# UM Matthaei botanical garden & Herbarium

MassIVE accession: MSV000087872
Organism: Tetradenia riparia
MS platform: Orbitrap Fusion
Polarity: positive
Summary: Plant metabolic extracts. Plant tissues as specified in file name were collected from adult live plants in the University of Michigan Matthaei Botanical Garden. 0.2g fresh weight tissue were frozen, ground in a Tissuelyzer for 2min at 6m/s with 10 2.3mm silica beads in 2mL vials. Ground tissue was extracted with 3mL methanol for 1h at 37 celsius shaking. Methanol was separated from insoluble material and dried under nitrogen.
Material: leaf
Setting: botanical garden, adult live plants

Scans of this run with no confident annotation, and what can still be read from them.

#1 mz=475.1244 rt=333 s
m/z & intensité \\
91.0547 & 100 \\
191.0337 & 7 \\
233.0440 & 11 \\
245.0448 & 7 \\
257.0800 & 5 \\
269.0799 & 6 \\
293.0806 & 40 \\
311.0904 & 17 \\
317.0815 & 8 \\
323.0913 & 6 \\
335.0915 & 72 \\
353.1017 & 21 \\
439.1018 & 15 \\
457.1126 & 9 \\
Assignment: Best ion formula, uncertain: C23H23O11+.
Peaks:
- m/z 457.1126 C23H21O10+ loss of H2O
- m/z 439.1018 C23H19O9+ loss of 2 H2O
- m/z 353.1017 C20H17O6+
- m/z 335.0915 C20H15O5+
- m/z 323.0913 C19H15O5+
- m/z 317.0815 C20H13O4+
- m/z 311.0904 C18H15O5+
- m/z 293.0806 C18H13O4+
- m/z 269.0799 C16H13O4+
- m/z 257.0800 C15H13O4+
- m/z 245.0448 C13H9O5+
- m/z 233.0440 C12H9O5+
- m/z 191.0337 C10H7O4+
- m/z 91.0547 C7H7+

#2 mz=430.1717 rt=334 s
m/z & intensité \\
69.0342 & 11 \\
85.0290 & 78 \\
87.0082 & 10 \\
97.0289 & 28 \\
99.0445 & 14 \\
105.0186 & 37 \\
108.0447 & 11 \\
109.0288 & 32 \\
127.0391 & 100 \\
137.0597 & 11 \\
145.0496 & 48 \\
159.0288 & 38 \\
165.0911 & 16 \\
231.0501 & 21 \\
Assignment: Tentatively C=CCc1ccc(OC2OC(COC(=O)CC(=O)O)C(O)C(O)C2O)c(OC)c1 or a related isomer (C19H24O10, [M+NH4]+).
Peaks:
- m/z 231.0501 C9H11O7+
- m/z 165.0911 C10H13O2+
- m/z 159.0288 C6H7O5+
- m/z 145.0496 C6H9O4+
- m/z 137.0597 C8H9O2+
- m/z 127.0391 C6H7O3+
- m/z 109.0288 C6H5O2+
- m/z 105.0186 C3H5O4+
- m/z 99.0445 C5H7O2+
- m/z 97.0289 C5H5O2+
- m/z 87.0082 C3H3O3+
- m/z 85.0290 C4H5O2+
- m/z 69.0342 C4H5O+
Ranked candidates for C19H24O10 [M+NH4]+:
- C=CCc1ccc(OC2OC(COC(=O)CC(=O)O)C(O)C(O)C2O)c(OC)c1: 26%
- something else: 74%

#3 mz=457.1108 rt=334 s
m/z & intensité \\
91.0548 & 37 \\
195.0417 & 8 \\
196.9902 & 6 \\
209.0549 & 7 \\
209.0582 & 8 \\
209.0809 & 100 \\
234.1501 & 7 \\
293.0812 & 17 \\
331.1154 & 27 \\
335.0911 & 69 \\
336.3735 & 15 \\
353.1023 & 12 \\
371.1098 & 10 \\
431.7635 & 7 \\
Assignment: Ion C21H22NaO10+, likely [M+Na]+ of C21H22O10; structure open. Likely class: Benzene and substituted derivatives. A better scan would help confirm this.
Peaks:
- m/z 371.1098 C18H20NaO7+ loss of C3H2O3
- m/z 353.1023 C20H17O6+
- m/z 293.0812 C18H13O4+
- m/z 209.0809 C11H13O4+
- m/z 209.0582 C12H10NaO2+
- m/z 196.9902 C2H6NaO9+
- m/z 195.0417 C11H8NaO2+
- m/z 91.0548 C7H7+

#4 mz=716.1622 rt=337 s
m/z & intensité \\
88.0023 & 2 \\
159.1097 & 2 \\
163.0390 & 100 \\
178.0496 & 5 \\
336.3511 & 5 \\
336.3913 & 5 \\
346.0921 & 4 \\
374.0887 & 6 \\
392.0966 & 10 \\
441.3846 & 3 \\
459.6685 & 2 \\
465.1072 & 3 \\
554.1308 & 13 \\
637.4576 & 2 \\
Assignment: Formula candidates: C36H30NO15+, score 0.19.

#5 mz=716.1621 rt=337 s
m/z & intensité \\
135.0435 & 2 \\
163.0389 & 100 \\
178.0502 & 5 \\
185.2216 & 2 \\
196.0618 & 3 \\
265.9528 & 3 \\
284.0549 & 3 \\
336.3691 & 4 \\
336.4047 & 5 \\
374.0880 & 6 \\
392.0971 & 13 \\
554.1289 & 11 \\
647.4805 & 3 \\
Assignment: Best ion formula, uncertain: C31H35NNaO15S+. This ion alone may not settle the call.
Peaks:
- m/z 178.0502 C9H8NO3+
- m/z 163.0389 C9H7O3+

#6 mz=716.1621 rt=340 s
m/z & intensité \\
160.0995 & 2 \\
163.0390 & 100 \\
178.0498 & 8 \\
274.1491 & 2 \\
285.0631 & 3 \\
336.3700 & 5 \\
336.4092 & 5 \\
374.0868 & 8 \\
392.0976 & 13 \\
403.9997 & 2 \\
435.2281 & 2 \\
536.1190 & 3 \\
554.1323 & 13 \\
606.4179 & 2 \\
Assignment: Best ion formula, uncertain: C31H35NNaO15S+. This ion alone may not settle the call.
Peaks:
- m/z 178.0498 C9H8NO3+
- m/z 163.0390 C9H7O3+

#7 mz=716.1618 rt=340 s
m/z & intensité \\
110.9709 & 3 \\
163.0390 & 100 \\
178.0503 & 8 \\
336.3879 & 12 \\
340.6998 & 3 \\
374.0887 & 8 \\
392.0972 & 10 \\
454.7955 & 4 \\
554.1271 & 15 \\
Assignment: Ion C31H35NNaO15S+, likely [M+Na]+ of C31H35NO15S; structure open. This ion alone may not settle the call.
Peaks:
- m/z 178.0503 C9H8NO3+
- m/z 163.0390 C9H7O3+

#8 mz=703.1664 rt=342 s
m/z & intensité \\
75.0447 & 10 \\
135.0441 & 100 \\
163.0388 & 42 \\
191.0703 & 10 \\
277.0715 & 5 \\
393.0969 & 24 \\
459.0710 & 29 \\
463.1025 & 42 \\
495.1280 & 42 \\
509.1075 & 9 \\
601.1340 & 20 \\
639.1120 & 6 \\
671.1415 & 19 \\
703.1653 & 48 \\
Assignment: Mass differences fit CH4O to 671.1415. Formula candidates: C36H31O15+, score 0.56. If right, neutral C36H30O15, [M+H]+. Under C36H31O15+: main product ions: 671.1415 C35H27O14+, 639.1120 C34H23O13+, 601.1340 C32H25O12+, 509.1075 C26H21O11+, 495.1280 C26H23O10+, 463.1025 C25H19O9+, 459.0710 C25H15O9+, 393.0969 C22H17O7+, 277.0715 C14H13O6+, 191.0703 C11H11O3+, 163.0388 C9H7O3+, 135.0441 C8H7O2+, 75.0447 C3H7O2+.

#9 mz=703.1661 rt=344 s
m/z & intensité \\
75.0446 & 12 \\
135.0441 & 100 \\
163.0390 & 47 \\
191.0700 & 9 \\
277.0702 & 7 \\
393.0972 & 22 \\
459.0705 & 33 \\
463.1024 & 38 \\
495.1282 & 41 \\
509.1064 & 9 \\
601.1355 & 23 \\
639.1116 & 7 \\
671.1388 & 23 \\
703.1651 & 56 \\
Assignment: Mass differences fit CH4O to 671.1388. Fragments with one fitting formula: 75.0446 C3H7O2+. Formula candidates: C36H31O15+, score 0.46.

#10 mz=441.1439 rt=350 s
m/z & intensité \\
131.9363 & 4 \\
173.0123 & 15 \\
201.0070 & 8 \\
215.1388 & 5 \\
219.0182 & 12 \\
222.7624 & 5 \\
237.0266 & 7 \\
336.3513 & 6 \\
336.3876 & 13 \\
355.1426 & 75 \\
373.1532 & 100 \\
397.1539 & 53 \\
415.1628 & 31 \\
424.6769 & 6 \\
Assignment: Mass differences fit CO2 to 397.1539, C3H2O3 to 355.1426. Formula candidates: C18H25N4O7S+, score 0.21.

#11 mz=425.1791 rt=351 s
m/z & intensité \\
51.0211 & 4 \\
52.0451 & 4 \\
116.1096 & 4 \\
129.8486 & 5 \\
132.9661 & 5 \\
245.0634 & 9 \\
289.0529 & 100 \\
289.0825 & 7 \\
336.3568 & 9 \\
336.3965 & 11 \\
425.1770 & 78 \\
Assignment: Ion C19H30NaO9+, likely [M+Na]+ of C19H30O9; structure open. A better scan would help confirm this.
Peaks:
- m/z 425.1770 C19H30NaO9+ (precursor)
- m/z 289.0529 C9H14NaO9+
- m/z 245.0634 C8H14NaO7+
Ranked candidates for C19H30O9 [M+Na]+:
- C=CC(C)(CCC=C(C)C)OC1OC(COC(=O)CC(=O)O)C(O)C(O)C1O: 30%
- CC(C)=CCCC(C)=CCOC1OC(COC(=O)CC(=O)O)C(O)C(O)C1O: 23%
- something else: 47%

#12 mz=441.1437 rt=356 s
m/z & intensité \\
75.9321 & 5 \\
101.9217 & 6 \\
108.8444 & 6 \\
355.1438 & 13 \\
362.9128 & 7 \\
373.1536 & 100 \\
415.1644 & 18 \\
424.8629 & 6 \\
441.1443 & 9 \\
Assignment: Mass differences fit C3H2O3 to 355.1438. Formula candidates: C17H31O9P2+, score 0.22; C26H21N2O5+, score 0.17.

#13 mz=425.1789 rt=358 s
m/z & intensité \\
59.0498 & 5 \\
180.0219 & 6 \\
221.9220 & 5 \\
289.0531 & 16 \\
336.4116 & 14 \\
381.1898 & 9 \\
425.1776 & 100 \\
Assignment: Ion C19H30NaO9+, likely [M+Na]+ of C19H30O9; structure open. A better scan would help confirm this.
Peaks:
- m/z 425.1776 C19H30NaO9+ (precursor)
- m/z 381.1898 C18H30NaO7+ loss of CO2
- m/z 289.0531 C9H14NaO9+
- m/z 59.0498 C3H7O+
Ranked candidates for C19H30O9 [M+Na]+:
- C=CC(C)(CCC=C(C)C)OC1OC(COC(=O)CC(=O)O)C(O)C(O)C1O: 40%
- CC(C)=CCCC(C)=CCOC1OC(COC(=O)CC(=O)O)C(O)C(O)C1O: 14%
- something else: 46%

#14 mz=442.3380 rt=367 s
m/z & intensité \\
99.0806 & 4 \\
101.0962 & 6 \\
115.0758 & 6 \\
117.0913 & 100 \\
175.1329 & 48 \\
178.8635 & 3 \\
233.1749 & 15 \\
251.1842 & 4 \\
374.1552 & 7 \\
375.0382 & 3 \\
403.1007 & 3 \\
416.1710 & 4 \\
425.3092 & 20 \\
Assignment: Likely PPG (7), CC(O)COC(C)COC(C)COC(C)COC(C)COC(C)COC(C)CO (C21H44O8, [M+NH4]+). Likely class: Organooxygen compounds.
Peaks:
- m/z 425.3092 C21H45O8+ loss of NH3
- m/z 233.1749 C12H25O4+
- m/z 175.1329 C9H19O3+
- m/z 117.0913 C6H13O2+
- m/z 115.0758 C6H11O2+
- m/z 101.0962 C6H13O+
- m/z 99.0806 C6H11O+
Ranked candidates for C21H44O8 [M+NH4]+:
- PPG (7), CC(O)COC(C)COC(C)COC(C)COC(C)COC(C)COC(C)CO: 76%
- CC(O)COCC(C)OCC(C)OCC(C)OCC(C)OCC(C)OCC(C)O: 4%
- something else: 20%

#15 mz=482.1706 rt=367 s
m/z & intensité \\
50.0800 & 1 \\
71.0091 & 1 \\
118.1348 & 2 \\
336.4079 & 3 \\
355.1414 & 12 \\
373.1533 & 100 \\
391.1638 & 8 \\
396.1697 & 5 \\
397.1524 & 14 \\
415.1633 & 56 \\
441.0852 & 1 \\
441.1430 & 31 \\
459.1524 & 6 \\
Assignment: No confident match or formula.
